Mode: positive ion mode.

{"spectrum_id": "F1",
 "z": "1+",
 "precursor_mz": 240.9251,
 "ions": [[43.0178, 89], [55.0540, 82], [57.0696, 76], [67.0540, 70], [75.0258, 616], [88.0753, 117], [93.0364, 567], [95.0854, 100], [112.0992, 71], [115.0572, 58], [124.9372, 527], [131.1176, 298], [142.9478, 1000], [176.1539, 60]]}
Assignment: Mass differences fit H3PO4 to 142.9478. No confident formula. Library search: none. Retention 1.3 min. Energy setting: 35.

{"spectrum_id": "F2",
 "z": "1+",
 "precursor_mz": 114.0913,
 "ions": [[41.0385, 203, "C3H5+ (loss of C3H7NO)"], [42.0337, 112, "C2H4N+ (loss of C4H8O)"], [43.0541, 133, "C3H7+ (loss of C3H5NO)"], [44.0130, 371, "CH2NO+ (loss of C5H10)"], [55.0541, 154, "C4H7+ (loss of C2H5NO)"], [69.0697, 390, "C5H9+ (loss of CH3NO)"], [71.0289, 721], [72.9369, 141], [73.0466, 120], [79.0540, 480, "C6H7+ (loss of H2O + NH3)"], [80.0342, 108], [91.0572, 93], [96.0806, 254, "C6H10N+ (loss of H2O)"], [114.0911, 1000, "C6H12NO+ (precursor)"]]}
Assignment: The ion is C6H12NO+. Class: Lactams. The spectrum may be mixed. Retention 9.8 min. Energy setting: 35.

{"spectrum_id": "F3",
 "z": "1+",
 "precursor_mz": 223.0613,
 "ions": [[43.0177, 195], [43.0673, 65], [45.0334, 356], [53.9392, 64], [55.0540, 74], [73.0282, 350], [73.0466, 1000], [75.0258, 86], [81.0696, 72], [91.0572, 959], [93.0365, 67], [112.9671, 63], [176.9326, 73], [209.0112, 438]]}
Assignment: Probably not a sample metabolite as such: aluminium adduct ion, AlC4H12N4O5+. Retention 2.6 min. Energy setting: 45.

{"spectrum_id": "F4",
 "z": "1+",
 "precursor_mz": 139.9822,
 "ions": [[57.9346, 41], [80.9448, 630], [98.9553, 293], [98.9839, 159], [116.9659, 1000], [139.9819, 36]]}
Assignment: Reads as inorganic or metal-containing ion. Retention 9.5 min. Energy setting: 35.

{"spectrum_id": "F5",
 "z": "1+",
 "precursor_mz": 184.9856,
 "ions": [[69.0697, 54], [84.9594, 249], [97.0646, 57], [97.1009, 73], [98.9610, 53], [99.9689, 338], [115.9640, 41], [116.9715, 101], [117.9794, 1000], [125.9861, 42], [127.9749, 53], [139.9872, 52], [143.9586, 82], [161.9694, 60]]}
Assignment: Reads as inorganic or metal-containing ion. This scan alone may not settle the call. Retention 5.6 min. Energy setting: 20.

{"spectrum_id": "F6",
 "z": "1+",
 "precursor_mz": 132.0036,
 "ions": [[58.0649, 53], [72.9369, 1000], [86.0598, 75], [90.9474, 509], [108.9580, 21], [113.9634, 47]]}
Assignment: No confident formula. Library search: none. Retention 8.1 min. Energy setting: 35.

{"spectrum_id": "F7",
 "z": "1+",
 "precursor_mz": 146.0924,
 "ions": [[43.0177, 394, "C2H3O+"], [45.0334, 174, "C2H5O+"], [60.0554, 237], [68.9819, 289], [69.0332, 93, "C4H5O+ (loss of CH7N3O)"], [82.0135, 328], [86.0598, 794, "C4H8NO+ (loss of CH4N2O)"], [86.0962, 360], [86.9925, 634], [87.0438, 1000, "C4H7O2+ (loss of CH5N3)"], [100.0241, 475], [105.0030, 424], [110.0084, 84], [128.0191, 93]]}
Assignment: Tentatively 4-guanidinobutanoic acid, NC(N)=NCCCC(=O)O (C5H11N3O2, [M+H]+). The call may need more than this one scan. Retention 1.5 min. Energy setting: 35.
Candidates for C5H11N3O2 [M+H]+, with the chance of each: 0.51 4-guanidinobutanoic acid, NC(N)=NCCCC(=O)O; 0.49 other

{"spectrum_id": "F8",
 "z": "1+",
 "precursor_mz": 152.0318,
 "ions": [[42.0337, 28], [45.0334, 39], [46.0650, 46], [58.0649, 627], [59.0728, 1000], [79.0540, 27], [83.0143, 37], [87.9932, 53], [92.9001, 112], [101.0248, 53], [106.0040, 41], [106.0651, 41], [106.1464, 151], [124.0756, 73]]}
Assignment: The ion is C5H7NNaO3+. Another ion of the same compound would help confirm this. Some main peaks are unassigned, so the spectrum may be mixed. Retention 2.0 min. Energy setting: 35.

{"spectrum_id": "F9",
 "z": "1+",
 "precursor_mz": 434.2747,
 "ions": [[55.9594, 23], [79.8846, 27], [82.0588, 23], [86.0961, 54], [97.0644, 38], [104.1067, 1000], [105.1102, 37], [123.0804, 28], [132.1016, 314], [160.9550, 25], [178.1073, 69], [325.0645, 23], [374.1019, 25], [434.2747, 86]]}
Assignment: Low-mass fragments fit 132.1016 C6H14NO2+, 104.1067 C5H14NO+, 86.0961 C5H12N+. Ranked ion formulas (unconfirmed): C21H40NO8+ (61% of fragment height). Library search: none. Retention 11.2 min. Energy setting: 35.

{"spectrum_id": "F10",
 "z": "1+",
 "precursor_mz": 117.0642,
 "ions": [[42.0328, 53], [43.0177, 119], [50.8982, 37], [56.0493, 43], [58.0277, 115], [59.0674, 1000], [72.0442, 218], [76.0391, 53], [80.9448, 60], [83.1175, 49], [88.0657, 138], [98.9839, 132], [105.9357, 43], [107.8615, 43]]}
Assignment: Low-mass fragments fit 76.0391 C2H6NO2+, 72.0442 C3H6NO+, 43.0177 C2H3O+. No confident formula. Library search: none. Retention 9.3 min. Energy setting: 35.

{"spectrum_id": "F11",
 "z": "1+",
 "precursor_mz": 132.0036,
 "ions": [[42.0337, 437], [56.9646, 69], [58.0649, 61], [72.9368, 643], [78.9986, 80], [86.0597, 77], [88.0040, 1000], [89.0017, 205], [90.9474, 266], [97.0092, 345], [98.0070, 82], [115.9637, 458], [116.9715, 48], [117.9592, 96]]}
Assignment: No confident formula. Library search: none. Retention 9.1 min. Energy setting: 35.

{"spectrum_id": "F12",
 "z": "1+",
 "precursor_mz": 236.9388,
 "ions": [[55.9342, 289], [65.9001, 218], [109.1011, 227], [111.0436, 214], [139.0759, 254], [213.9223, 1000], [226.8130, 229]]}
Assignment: Reads as inorganic or metal-containing ion. Retention 6.0 min. Energy setting: 20.

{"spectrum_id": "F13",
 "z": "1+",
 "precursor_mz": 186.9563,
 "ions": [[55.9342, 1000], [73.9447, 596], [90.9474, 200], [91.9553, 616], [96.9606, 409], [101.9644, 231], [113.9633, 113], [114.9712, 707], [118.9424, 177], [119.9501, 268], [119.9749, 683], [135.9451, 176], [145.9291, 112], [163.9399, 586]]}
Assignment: Reads as inorganic or metal-containing ion. Retention 8.3 min. Energy setting: 20.

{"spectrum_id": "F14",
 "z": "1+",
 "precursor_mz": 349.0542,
 "ions": [[97.0282, 80, "C5H5O2+"], [136.0615, 275], [137.0455, 1000, "C5H5N4O+"], [137.0648, 209], [138.0488, 23]]}
Assignment: Tentatively Inosine-5'-monophosphate, O=c1nc[nH]c2c1ncn2C1OC(COP(=O)(O)O)C(O)C1O (C10H13N4O8P, [M+H]+). Class: Purine nucleotides. Retention 1.8 min. Energy setting: 20.
Candidates for C10H13N4O8P [M+H]+, with the chance of each: 0.67 Inosine-5'-monophosphate, O=c1nc[nH]c2c1ncn2C1OC(COP(=O)(O)O)C(O)C1O; 0.33 other

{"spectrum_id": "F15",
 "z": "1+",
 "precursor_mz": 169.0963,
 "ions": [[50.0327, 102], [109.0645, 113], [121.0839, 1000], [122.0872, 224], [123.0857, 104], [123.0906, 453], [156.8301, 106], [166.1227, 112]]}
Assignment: Mass differences fit CH2O2 to 123.0906. Low-mass fragments fit 109.0645 C7H9O+. No confident formula. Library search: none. The spectrum may be mixed. Retention 5.3 min. Energy setting: 20.

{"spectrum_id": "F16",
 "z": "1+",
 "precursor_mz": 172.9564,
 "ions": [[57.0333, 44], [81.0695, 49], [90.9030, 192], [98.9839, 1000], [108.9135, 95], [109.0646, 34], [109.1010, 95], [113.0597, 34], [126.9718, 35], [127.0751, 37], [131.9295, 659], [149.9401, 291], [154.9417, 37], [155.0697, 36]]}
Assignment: Reads as inorganic or metal-containing ion. The spectrum may be mixed. Retention 1.3 min. Energy setting: 20.

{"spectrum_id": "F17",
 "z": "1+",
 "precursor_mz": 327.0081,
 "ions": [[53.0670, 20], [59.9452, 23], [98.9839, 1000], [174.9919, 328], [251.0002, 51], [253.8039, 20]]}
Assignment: Best ion formula, uncertain: C9H19Cl3O4P+. Retention 2.7 min. Energy setting: 20.
Candidates for C9H18Cl3O4P [M+H]+, with the chance of each: 0.19 Tris(2-chloropropyl) phosphate, CC(Cl)COP(=O)(OCC(C)Cl)OCC(C)Cl; 0.17 Tris(1-chloro-2-propyl)phosphate, CC(CCl)OP(=O)(OC(C)CCl)OC(C)CCl; 0.06 bis(1-chloropropan-2-yl) 2-chloropropyl phosphate, CC(Cl)COP(=O)(OC(C)CCl)OC(C)CCl; 0.04 1-chloropropan-2-yl bis(2-chloropropyl) phosphate, CC(Cl)COP(=O)(OCC(C)Cl)OC(C)CCl; 0.04 Tris(3-chloropropyl) phosphate, O=P(OCCCCl)(OCCCCl)OCCCCl; 0.50 other

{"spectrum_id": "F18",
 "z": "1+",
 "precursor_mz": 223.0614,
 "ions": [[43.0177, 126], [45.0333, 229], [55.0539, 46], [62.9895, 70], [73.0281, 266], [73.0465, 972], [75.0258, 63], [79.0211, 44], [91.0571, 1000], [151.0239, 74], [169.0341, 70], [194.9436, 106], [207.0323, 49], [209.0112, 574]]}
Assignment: Probably not a sample metabolite as such: aluminium adduct ion, AlC4H12N4O5+. Retention 4.2 min. Energy setting: 45.

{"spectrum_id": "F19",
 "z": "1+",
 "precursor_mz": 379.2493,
 "ions": [[80.0542, 143], [87.0439, 59, "C4H7O2+"], [89.0595, 1000], [97.0645, 48, "C6H9O+"], [102.0673, 177], [115.0751, 65, "C6H11O2+"], [124.0803, 151], [133.0856, 999], [146.0939, 98], [149.9088, 51], [155.0989, 141], [177.1120, 422], [199.1251, 255], [221.1383, 180]]}
Assignment: Best ion formula, uncertain: C22H35O5+. Retention 10.9 min. Energy setting: 20.

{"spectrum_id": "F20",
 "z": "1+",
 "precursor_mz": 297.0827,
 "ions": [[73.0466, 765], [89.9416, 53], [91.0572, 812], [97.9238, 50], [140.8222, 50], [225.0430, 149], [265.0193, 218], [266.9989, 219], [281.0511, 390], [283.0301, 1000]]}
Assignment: Probably not a sample metabolite as such: iron adduct ion, FeC10H25O4S+. Retention 1.4 min. Energy setting: 35.

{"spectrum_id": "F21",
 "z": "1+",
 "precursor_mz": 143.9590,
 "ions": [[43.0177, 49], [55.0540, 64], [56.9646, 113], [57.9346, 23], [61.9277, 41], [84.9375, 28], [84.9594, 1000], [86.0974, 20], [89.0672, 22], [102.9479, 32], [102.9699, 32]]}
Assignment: Reads as inorganic or metal-containing ion. Retention 0.1 min. Energy setting: 35.

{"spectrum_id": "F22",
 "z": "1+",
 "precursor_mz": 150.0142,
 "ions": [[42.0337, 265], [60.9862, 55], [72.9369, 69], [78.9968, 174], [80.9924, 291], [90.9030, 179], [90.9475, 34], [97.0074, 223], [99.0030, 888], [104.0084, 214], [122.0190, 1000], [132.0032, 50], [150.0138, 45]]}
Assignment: Mass differences fit CO to 122.0190, CH2O2 to 104.0084. Low-mass fragments fit 42.0337 C2H4N+. No confident formula. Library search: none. Retention 8.3 min. Energy setting: 35.

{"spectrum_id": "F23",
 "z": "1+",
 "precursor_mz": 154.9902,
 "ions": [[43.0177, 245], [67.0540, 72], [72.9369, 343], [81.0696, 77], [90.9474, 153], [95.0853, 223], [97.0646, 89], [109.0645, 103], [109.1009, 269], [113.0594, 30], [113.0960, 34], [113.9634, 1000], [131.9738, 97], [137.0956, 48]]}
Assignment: Low-mass fragments fit 43.0177 C2H3O+. No confident formula. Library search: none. The spectrum may be mixed. Retention 11.3 min. Energy setting: 20.

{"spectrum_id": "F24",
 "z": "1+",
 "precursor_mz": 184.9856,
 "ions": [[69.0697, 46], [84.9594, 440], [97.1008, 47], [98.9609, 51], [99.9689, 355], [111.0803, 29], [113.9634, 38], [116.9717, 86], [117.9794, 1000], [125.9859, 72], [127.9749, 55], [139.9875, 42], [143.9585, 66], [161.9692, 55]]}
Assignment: Reads as inorganic or metal-containing ion. Retention 2.5 min. Energy setting: 20.

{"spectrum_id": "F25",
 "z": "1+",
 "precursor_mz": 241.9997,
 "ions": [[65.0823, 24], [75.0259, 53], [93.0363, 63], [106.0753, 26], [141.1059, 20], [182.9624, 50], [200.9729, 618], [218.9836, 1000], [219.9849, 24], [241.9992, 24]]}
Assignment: Reads as inorganic or metal-containing ion. Retention 0.9 min. Energy setting: 20.

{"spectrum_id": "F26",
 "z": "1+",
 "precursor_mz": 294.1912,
 "ions": [[68.0738, 551], [96.0127, 487], [99.0440, 595, "C5H7O2+"], [101.0596, 1000, "C5H9O2+"], [121.1007, 570, "C9H13+"], [123.0802, 800, "C8H11O+"]]}
Assignment: Best ion formula, uncertain: C13H28NO6+. The call may need more than this one scan. Retention 10.7 min. Energy setting: 20.

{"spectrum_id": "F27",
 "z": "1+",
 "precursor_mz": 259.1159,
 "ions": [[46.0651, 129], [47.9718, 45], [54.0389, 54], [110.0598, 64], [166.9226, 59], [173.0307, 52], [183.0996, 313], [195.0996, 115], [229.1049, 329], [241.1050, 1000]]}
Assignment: Mass differences fit H2O to 241.1050, CH2O to 229.1049, CH2O2 + H2O to 195.0996. Low-mass fragments fit 110.0598 C6H8NO+, 46.0651 C2H8N+. No confident formula. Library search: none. Retention 10.3 min. Energy setting: 20.

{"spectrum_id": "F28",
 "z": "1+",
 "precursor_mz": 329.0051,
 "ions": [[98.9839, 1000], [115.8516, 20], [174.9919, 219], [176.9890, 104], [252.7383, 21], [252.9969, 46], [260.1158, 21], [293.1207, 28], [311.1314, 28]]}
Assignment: Best ion formula, uncertain: C9H19Cl3O4P+. What was isolated is the M+2 isotope of that ion. Retention 6.6 min. Energy setting: 20.

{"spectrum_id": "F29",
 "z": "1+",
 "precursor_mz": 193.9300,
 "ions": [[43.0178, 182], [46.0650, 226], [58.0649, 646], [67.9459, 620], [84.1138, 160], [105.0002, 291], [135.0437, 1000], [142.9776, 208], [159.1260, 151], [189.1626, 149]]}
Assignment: No confident formula. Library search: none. Retention 1.5 min. Energy setting: 35.

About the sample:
Organism or sample type: Homo sapiens
Mass spectrometer: Thermo Orbitrap Fusion Lumos Tribrid
Method: reversed-phase positive mode
Treatment: untreated control
Health: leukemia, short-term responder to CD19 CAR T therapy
Material: CAR-T cells
Run details: outcome: Short term responders
Dataset: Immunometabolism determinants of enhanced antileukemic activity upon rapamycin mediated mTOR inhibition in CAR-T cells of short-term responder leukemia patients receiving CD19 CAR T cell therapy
